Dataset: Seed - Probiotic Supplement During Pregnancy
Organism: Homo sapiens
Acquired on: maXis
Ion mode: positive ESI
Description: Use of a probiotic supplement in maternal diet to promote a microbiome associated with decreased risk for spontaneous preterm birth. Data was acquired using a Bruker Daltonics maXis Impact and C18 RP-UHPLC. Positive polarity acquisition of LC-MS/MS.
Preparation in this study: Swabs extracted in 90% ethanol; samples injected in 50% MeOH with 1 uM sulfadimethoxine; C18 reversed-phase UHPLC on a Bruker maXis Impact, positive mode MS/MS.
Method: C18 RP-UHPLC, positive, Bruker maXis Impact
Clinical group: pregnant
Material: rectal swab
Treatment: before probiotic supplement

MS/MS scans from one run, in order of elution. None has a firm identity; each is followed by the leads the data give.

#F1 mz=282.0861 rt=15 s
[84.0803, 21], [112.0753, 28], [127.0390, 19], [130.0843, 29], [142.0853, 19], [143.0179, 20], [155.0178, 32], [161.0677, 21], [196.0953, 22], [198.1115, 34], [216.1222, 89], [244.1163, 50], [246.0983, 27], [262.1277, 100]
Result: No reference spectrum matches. No confident formula. By mass alone: 84.0803 C5H10N+. Commonly read as 84.0803 (lysine or pipecolate immonium), though other structures fit.

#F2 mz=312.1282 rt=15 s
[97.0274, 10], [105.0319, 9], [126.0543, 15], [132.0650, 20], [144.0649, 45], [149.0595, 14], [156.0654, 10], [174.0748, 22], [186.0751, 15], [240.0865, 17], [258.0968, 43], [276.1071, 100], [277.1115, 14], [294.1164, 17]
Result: Likely formula C11H21NO9 ([M+H]+, ion C11H22NO9+). A better scan would help confirm this. Confidence 0.76.
Annotated peaks: 97.0274 C5H5O2+; 105.0319 C7H5O+; 126.0543 C6H8NO2+; 132.0650 C5H10NO3+; 144.0649 C6H10NO3+; 149.0595 C9H9O2+; 156.0654 C7H10NO3+; 174.0748 C7H12NO4+; 186.0751 C8H12NO4+; 240.0865 C11H14NO5+ (loss of H8O4); 258.0968 C11H16NO6+ (loss of 3 H2O); 276.1071 C11H18NO7+ (loss of 2 H2O); 294.1164 C11H20NO8+ (loss of H2O)

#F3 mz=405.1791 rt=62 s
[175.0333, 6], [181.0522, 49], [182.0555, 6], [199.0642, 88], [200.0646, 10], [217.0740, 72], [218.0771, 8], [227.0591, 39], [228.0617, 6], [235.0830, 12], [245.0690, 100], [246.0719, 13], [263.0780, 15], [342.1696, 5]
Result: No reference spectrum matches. Candidate ion formulas, none certain: C19H25N4O6+, score 0.17.

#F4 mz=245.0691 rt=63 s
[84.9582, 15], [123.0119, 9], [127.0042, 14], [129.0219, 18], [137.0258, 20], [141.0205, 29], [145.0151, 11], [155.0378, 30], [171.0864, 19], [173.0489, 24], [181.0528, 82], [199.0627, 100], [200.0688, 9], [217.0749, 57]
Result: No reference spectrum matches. No confident formula. Neutral losses: CO to 217.0749, CH2O2 to 199.0627, CH2O2 + H2O to 181.0528.

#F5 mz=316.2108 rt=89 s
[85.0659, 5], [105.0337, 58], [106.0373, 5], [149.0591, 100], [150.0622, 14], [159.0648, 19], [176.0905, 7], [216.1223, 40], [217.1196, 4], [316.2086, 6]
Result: [M+H]+ of C16H29NO5; a weak lead is COC(=O)CCC(=O)OCCN1C(C)(C)CC(O)CC1(C)C or something close to it. A better scan would help confirm this. Confidence 0.51.
Possible structures for C16H29NO5 [M+H]+ (probability): COC(=O)CCC(=O)OCCN1C(C)(C)CC(O)CC1(C)C 0.33; C=C(CC(=O)OC)OOCCN1C(C)(C)CC(O)CC1(C)C 0.06; COC(=O)CCC(=O)OCCN1C(C)(C)CCC(O)C1(C)C 0.04; none of these 0.57
Annotated peaks: 85.0659 C5H9O+; 105.0337 C7H5O+; 149.0591 C9H9O2+; 159.0648 C7H11O4+; 176.0905 C7H14NO4+; 216.1223 C10H18NO4+

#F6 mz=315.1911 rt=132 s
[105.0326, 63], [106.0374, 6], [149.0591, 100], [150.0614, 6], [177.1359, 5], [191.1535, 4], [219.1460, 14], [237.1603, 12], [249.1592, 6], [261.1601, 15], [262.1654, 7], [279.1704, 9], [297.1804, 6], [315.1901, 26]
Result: Likely formula C15H26N2O5 ([M+H]+, ion C15H27N2O5+). A better scan would help confirm this. Confidence 0.79.
Annotated peaks: 105.0326 C7H5O+; 149.0591 C9H9O2+; 191.1535 C12H19N2+; 237.1603 C13H21N2O2+ (loss of C2H6O3); 249.1592 C14H21N2O2+ (loss of CH6O3); 261.1601 C15H21N2O2+ (loss of 3 H2O); 279.1704 C15H23N2O3+ (loss of 2 H2O); 297.1804 C15H25N2O4+ (loss of H2O); 315.1901 C15H27N2O5+ precursor

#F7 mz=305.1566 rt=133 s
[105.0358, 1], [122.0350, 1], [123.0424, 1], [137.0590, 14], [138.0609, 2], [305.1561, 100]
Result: Tentatively Hexaethylene glycol, OCCOCCOCCOCCOCCOCCO (C12H26O7, [M+Na]+). Another ion of the same compound would help confirm this. Confidence 0.61.

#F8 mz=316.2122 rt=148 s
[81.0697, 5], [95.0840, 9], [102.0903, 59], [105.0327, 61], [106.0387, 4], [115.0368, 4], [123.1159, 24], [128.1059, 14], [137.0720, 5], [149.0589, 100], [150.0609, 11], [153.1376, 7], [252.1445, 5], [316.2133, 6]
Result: A weak lead: CAR 9:1;O, C16H29NO5, [M+H]+. A better scan would help confirm this. Confidence 0.62.
Annotated peaks: 81.0697 C6H9+; 95.0840 C7H11+; 102.0903 C5H12NO+; 105.0327 C7H5O+; 123.1159 C9H15+; 128.1059 C7H14NO+; 149.0589 C9H9O2+; 316.2133 C16H30NO5+ precursor

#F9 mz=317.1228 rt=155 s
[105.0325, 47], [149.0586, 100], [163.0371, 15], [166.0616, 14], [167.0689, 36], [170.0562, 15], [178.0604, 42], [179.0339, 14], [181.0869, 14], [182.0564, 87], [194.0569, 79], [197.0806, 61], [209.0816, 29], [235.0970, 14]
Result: Likely formula C14H20O8 ([M+H]+, ion C14H21O8+). A better scan would help confirm this. Confidence 0.77.
Annotated peaks: 105.0325 C7H5O+; 149.0586 C9H9O2+; 167.0689 C9H11O3+; 181.0869 C10H13O3+; 197.0806 C10H13O4+; 209.0816 C11H13O4+; 235.0970 C13H15O4+ (loss of CH6O4)

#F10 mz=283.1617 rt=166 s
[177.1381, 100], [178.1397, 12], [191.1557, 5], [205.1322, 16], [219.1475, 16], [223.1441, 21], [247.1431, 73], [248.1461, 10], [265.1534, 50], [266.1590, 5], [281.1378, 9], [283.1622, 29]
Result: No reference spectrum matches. Candidate ion formulas, none certain: C12H24N2NaO4+, score 0.09. Neutral losses: H2O to 265.1534, CH2O2 + H2O to 219.1475.

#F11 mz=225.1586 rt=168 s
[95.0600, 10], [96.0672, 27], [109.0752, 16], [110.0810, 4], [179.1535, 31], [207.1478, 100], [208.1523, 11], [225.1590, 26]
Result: Tentatively 8-(1-methylimidazol-2-yl)octanoic acid, Cn1ccnc1CCCCCCCC(=O)O (C12H20N2O2, [M+H]+). Likely class: Fatty Acyls. Confidence 0.50.
Possible structures for C12H20N2O2 [M+H]+ (probability): 8-(1-methylimidazol-2-yl)octanoic acid, Cn1ccnc1CCCCCCCC(=O)O 0.50; none of these 0.50
Annotated peaks: 95.0600 C5H7N2+; 109.0752 C6H9N2+; 179.1535 C11H19N2+ (loss of CH2O2); 207.1478 C12H19N2O+ (loss of H2O); 225.1590 C12H21N2O2+ precursor

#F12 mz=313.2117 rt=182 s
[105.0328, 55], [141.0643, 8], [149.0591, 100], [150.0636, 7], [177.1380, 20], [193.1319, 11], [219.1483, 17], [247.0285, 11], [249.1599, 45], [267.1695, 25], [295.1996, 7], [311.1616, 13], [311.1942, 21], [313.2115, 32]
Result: Best ion formula, uncertain: C16H29N2O4+. Another ion of the same compound would help confirm this. Confidence 0.60.
Annotated peaks: 105.0328 C7H5O+; 141.0643 C6H9N2O2+; 149.0591 C9H9O2+; 177.1380 C11H17N2+; 219.1483 C13H19N2O+ (loss of C3H10O3); 249.1599 C14H21N2O2+ (loss of C2H8O2); 267.1695 C14H23N2O3+ (loss of C2H6O); 295.1996 C16H27N2O3+ (loss of H2O); 313.2115 C16H29N2O4+ precursor

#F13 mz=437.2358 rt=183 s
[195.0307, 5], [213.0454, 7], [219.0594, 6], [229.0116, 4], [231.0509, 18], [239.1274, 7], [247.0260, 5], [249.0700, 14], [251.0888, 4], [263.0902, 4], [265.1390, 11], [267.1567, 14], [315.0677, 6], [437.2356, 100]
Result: The ion is C18H38NaO10+. Another ion of the same compound would help confirm this.

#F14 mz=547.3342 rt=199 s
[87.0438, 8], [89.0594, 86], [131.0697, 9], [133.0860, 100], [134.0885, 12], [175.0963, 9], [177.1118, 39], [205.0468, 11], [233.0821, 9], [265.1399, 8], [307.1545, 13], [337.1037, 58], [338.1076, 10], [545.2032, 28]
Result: [M+H]+ of C24H50O13, probably dodecaethylene glycol, OCCOCCOCCOCCOCCOCCOCCOCCOCCOCCOCCOCCO. Likely class: Organooxygen compounds. A better scan would help confirm this. Confidence 0.77.
Possible structures for C24H50O13 [M+H]+ (probability): dodecaethylene glycol, OCCOCCOCCOCCOCCOCCOCCOCCOCCOCCOCCOCCO 0.77; OCCOCCOCCOCCOCCOCCCCOCCOCCOCCOCCOCCOO 0.04; none of these 0.19
Annotated peaks: 87.0438 C4H7O2+; 89.0594 C4H9O2+; 131.0697 C6H11O3+; 133.0860 C6H13O3+; 175.0963 C8H15O4+; 177.1118 C8H17O4+; 233.0821 C13H13O4+

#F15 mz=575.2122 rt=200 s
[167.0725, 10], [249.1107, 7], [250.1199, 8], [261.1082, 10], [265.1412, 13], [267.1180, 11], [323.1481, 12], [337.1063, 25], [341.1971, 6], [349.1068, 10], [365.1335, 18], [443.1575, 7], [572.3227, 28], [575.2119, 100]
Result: Best ion formula, uncertain: C27H36NaO12+. A better scan would help confirm this. Confidence 0.68.
Annotated peaks: 167.0725 C9H11O3+; 261.1082 C13H18NaO4+; 337.1063 C18H18NaO5+; 349.1068 C19H18NaO5+; 365.1335 C20H22NaO5+; 575.2119 C27H36NaO12+ precursor

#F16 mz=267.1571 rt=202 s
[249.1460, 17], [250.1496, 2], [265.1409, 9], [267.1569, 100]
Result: [M+Na]+ of C13H24O4; a weak lead is Brassylic acid, O=C(O)CCCCCCCCCCCC(=O)O or something close to it. Confidence 0.54.
Possible structures for C13H24O4 [M+Na]+ (probability): Brassylic acid, O=C(O)CCCCCCCCCCCC(=O)O 0.41; 7-Megastigmene-3,5,6,9-tetraol, CC(O)C=CC1(O)C(C)(C)CC(O)CC1(C)O 0.03; none of these 0.56
Annotated peaks: 249.1460 C13H22NaO3+ (loss of H2O); 267.1569 C13H24NaO4+ precursor

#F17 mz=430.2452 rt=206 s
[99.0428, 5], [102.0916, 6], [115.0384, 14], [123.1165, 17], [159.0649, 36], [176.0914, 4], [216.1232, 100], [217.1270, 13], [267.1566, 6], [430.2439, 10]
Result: [M+H]+ of C21H35NO8, probably COC(=O)CCC(=O)OCCN1C(C)(C)CC(OC(=O)CCC(=O)OC)CC1(C)C. Likely class: Carboxylic acids and derivatives. Confidence 0.78.
Possible structures for C21H35NO8 [M+H]+ (probability): COC(=O)CCC(=O)OCCN1C(C)(C)CC(OC(=O)CCC(=O)OC)CC1(C)C 0.78; none of these 0.22
Annotated peaks: 99.0428 C5H7O2+; 102.0916 C5H12NO+; 115.0384 C5H7O3+; 123.1165 C9H15+; 159.0649 C7H11O4+; 176.0914 C7H14NO4+; 216.1232 C10H18NO4+; 267.1566 C15H23O4+; 430.2439 C21H36NO8+ precursor

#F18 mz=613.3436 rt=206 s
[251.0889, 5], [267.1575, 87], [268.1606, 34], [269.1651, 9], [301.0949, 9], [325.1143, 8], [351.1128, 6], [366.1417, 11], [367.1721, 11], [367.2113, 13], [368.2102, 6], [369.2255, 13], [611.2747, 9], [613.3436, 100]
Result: The ion is C26H54NaO14+. Another ion of the same compound would help confirm this.

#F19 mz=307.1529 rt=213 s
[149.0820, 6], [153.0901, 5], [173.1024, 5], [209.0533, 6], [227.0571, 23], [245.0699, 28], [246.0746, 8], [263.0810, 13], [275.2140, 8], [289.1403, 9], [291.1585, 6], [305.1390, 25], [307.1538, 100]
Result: Best ion formula, uncertain: C15H24NaO5+. A better scan would help confirm this.

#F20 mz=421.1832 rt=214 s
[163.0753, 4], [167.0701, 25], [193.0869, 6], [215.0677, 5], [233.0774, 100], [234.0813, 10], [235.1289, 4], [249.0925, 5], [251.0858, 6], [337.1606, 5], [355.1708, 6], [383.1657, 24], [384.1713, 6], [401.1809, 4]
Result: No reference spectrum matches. No confident formula.

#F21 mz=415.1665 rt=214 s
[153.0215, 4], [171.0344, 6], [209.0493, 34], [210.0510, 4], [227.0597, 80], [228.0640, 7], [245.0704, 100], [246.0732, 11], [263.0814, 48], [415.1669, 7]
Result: Probably not a sample metabolite as such: calcium adduct ion, CaC18H31O8+. A better scan would help confirm this. Confidence 0.65.

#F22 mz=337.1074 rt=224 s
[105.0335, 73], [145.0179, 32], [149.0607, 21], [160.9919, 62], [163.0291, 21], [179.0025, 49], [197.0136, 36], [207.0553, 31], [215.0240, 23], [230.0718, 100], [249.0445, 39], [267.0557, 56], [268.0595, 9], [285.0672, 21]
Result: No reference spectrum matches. Candidate ion formulas, none certain: C12H21N2O7S+, score 0.10; C15H18ClN4O3+, score 0.09.

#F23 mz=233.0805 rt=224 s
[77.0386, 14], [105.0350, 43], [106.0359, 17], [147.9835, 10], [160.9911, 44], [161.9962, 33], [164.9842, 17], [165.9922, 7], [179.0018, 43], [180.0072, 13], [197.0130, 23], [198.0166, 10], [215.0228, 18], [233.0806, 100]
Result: The ion is C11H14NaO4+. Much of the strong signal is not assigned to this ion.

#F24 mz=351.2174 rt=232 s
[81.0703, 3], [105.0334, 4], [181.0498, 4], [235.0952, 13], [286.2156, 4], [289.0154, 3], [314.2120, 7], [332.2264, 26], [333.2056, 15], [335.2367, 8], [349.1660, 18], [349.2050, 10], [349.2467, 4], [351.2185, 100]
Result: Best ion formula, uncertain: C18H32NaO5+. A better scan would help confirm this.

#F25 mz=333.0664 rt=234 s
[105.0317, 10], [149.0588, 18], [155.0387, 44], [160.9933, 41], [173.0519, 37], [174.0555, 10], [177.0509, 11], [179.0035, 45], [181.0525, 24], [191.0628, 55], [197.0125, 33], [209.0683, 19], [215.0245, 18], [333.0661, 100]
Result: [M+Na]+ of C12H14N4O4S; a weak lead is Sulfadimethoxine, COc1cc(NS(=O)(=O)c2ccc(N)cc2)nc(OC)n1 or something close to it. Another ion of the same compound would help confirm this. Confidence 0.67.
Annotated peaks: 105.0317 C5H6NaO+; 173.0519 C4H10N2NaO4+; 333.0661 C12H14N4NaO4S+ precursor

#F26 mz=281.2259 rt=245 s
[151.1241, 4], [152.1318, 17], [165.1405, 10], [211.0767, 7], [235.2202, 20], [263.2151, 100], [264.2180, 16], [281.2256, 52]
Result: Likely formula C16H28N2O2 ([M+H]+, ion C16H29N2O2+). A better scan would help confirm this. Confidence 0.85.
Annotated peaks: 151.1241 C9H15N2+; 165.1405 C10H17N2+; 263.2151 C16H27N2O+ (loss of H2O); 281.2256 C16H29N2O2+ precursor

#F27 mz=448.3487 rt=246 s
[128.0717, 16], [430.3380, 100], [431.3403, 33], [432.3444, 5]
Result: The ion is C27H46NO4+. A better scan would help confirm this.

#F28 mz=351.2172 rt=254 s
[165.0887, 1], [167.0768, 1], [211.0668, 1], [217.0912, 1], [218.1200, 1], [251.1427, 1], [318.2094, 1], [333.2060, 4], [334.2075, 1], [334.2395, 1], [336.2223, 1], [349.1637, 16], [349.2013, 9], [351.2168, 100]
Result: Best ion formula, uncertain: C18H32NaO5+. A better scan would help confirm this.

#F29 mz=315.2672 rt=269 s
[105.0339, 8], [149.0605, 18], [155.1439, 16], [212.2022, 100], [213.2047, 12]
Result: Tentatively 2-[3-(decanoylamino)propyl-dimethylazaniumyl]acetate, CCCCCCCCCC(=O)NCCC[N+](C)(C)CC(=O)[O-] (C17H34N2O3, [M+H]+). Confidence 0.51.
Possible structures for C17H34N2O3 [M+H]+ (probability): 2-[3-(decanoylamino)propyl-dimethylazaniumyl]acetate, CCCCCCCCCC(=O)NCCC[N+](C)(C)CC(=O)[O-] 0.51; none of these 0.49
Annotated peaks: 105.0339 C7H5O+; 149.0605 C9H9O2+; 155.1439 C10H19O+; 212.2022 C13H26NO+
